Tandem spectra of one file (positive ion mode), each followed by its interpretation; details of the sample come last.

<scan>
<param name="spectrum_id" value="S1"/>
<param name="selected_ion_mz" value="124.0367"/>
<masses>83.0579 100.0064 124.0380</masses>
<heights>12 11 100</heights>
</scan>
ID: Ion formula probably C4H7NNaO2+. This scan alone may not settle the call. tR 7.6 min.

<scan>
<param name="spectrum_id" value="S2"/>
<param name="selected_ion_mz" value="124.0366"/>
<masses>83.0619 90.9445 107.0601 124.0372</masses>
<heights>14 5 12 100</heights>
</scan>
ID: Ion formula probably C4H7NNaO2+. This scan alone may not settle the call. tR 7.6 min.

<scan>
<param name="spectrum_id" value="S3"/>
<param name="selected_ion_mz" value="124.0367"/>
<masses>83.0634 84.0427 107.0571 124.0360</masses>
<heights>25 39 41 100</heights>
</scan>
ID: Ion formula probably C4H7NNaO2+. This scan alone may not settle the call. tR 7.6 min.

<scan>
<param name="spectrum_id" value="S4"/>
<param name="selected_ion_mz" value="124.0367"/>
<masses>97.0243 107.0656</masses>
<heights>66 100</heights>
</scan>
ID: Ion formula probably C4H7NNaO2+. This scan alone may not settle the call. tR 7.7 min.

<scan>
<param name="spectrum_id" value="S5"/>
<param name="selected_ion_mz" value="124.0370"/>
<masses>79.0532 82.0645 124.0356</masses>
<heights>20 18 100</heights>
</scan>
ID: Ion formula probably C4H7NNaO2+. This scan alone may not settle the call. tR 7.7 min.

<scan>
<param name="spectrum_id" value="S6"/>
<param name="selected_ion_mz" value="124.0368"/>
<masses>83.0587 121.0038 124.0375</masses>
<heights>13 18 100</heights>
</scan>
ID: Ion formula probably C4H7NNaO2+. This scan alone may not settle the call. tR 7.7 min.

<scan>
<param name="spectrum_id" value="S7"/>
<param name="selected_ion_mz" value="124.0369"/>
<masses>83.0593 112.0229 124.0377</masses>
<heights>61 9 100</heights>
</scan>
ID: Ion formula probably C4H7NNaO2+. This scan alone may not settle the call. tR 7.7 min.

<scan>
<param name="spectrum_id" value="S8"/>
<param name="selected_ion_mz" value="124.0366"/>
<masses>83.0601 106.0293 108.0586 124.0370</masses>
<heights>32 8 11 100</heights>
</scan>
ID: Ion formula probably C4H7NNaO2+. This scan alone may not settle the call. tR 7.8 min.

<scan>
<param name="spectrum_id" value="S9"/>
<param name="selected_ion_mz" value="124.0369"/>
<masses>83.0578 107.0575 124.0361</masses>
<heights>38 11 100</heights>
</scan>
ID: Ion formula probably C4H7NNaO2+. This scan alone may not settle the call. tR 7.8 min.

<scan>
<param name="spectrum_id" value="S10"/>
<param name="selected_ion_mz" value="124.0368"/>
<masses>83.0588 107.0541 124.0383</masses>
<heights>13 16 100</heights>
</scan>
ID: Ion formula probably C4H7NNaO2+. This scan alone may not settle the call. tR 7.8 min.

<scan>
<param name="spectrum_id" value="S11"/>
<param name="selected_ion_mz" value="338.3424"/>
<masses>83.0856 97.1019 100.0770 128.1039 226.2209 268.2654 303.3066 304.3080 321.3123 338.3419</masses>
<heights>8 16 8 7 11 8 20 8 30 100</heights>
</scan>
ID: The ion is C22H44NO+. This scan alone may not settle the call. tR 7.8 min.

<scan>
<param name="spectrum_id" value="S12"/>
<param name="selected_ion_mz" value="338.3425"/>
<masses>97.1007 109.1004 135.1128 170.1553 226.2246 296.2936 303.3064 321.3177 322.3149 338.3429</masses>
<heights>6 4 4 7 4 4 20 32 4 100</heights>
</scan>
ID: Losses from the precursor: H2O + NH3 to 303.3064, C3H6 to 296.2936. Ion formula probably C22H44NO+. This scan alone may not settle the call. tR 7.8 min.

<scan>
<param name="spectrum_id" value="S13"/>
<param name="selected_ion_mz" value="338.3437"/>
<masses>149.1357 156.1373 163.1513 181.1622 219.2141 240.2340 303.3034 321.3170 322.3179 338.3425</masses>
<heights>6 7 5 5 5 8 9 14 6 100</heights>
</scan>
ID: Losses from the precursor: NH3 to 321.3170. Ion formula probably C22H44NO+. tR 7.8 min.

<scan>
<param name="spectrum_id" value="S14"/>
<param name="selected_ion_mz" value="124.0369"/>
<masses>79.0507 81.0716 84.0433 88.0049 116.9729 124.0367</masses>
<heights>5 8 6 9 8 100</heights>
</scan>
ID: Ion formula probably C4H7NNaO2+. This scan alone may not settle the call. tR 7.8 min.

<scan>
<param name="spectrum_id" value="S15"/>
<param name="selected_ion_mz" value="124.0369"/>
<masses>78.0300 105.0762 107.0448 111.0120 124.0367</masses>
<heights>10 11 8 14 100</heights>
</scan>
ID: Ion formula probably C4H7NNaO2+. tR 7.9 min.

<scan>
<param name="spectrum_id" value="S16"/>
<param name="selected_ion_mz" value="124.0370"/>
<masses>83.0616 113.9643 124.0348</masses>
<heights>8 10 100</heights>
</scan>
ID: Ion formula probably C4H7NNaO2+. This scan alone may not settle the call. tR 7.9 min.

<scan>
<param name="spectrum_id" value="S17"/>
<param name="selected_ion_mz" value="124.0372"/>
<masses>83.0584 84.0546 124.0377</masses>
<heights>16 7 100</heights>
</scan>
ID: Ion formula probably C4H7NNaO2+. This scan alone may not settle the call. tR 7.9 min.

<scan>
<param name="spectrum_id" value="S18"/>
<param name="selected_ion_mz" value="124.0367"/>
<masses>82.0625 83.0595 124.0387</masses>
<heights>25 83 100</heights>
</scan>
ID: Ion formula probably C4H7NNaO2+. This scan alone may not settle the call. tR 7.9 min.

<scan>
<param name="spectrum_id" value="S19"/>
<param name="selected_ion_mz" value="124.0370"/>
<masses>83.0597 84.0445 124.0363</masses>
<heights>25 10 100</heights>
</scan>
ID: Ion formula probably C4H7NNaO2+. This scan alone may not settle the call. tR 8.0 min.

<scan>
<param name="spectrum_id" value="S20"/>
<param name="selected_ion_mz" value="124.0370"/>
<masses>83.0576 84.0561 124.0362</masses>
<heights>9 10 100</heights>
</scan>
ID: Ion formula probably C4H7NNaO2+. This scan alone may not settle the call. tR 8.0 min.

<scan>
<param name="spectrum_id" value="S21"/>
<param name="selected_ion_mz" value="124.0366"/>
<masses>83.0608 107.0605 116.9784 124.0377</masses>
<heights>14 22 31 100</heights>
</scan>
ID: Ion formula probably C4H7NNaO2+. This scan alone may not settle the call. tR 8.0 min.

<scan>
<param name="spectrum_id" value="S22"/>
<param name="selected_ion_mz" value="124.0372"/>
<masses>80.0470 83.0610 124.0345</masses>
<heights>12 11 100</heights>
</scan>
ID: Losses from the precursor: CO2 to 80.0470. Ion formula probably C4H7NNaO2+. This scan alone may not settle the call. Estimated probability 0.62. tR 8.1 min.

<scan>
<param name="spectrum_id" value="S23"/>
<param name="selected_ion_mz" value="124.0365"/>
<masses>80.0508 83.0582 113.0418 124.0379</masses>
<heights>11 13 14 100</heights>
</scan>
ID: Ion formula probably C4H7NNaO2+. This scan alone may not settle the call. tR 8.1 min.

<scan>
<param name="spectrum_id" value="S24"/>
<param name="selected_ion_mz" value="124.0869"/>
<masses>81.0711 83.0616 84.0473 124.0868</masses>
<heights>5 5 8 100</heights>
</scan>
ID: The ion is C6H10N3+. This scan alone may not settle the call. tR 8.2 min.

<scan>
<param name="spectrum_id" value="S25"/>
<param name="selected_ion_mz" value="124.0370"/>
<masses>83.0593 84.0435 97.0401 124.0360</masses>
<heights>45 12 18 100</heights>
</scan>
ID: Ion formula probably C4H7NNaO2+. tR 8.2 min.

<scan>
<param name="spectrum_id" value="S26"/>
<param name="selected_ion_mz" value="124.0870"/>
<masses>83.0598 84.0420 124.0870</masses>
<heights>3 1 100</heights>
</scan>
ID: The ion is C6H10N3+. This scan alone may not settle the call. Estimated probability 0.98. tR 8.4 min.

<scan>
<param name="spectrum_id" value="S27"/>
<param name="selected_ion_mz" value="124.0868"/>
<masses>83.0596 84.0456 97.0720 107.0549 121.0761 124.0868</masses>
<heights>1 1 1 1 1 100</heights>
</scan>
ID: The ion is C6H10N3+. tR 8.4 min.

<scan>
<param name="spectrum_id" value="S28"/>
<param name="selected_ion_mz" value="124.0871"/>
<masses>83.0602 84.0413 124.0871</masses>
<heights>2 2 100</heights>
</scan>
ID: The ion is C6H10N3+. This scan alone may not settle the call. Estimated probability 0.98. tR 8.5 min.

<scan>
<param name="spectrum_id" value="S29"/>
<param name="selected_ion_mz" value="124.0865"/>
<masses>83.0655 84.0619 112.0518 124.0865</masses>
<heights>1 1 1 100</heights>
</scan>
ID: Ion formula probably C6H10N3+. tR 8.7 min.

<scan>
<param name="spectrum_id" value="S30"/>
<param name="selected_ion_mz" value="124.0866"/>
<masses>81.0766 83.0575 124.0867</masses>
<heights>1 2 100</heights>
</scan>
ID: The ion is C6H10N3+. This scan alone may not settle the call. tR 8.8 min.

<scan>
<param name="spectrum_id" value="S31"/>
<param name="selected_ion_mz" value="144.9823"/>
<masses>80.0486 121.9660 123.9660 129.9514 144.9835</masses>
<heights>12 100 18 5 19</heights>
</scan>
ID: Ion formula probably C5H2N2NaS+. This scan alone may not settle the call. Some main peaks are unassigned, so the spectrum may be mixed. tR 8.8 min.

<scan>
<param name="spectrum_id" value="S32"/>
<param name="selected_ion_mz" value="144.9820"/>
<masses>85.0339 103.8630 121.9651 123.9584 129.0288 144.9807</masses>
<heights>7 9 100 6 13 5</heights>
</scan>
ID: Ion formula probably C2H7ClO3P+. Some main peaks are unassigned, so the spectrum may be mixed. tR 9.0 min.

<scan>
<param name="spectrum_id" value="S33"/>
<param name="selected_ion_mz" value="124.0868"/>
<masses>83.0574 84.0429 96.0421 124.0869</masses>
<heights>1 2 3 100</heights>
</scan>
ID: Ion formula probably C6H10N3+. tR 9.0 min.

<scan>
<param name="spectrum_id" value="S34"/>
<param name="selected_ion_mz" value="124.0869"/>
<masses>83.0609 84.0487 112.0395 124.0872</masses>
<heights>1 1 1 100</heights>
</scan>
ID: The ion is C6H10N3+. tR 9.0 min.
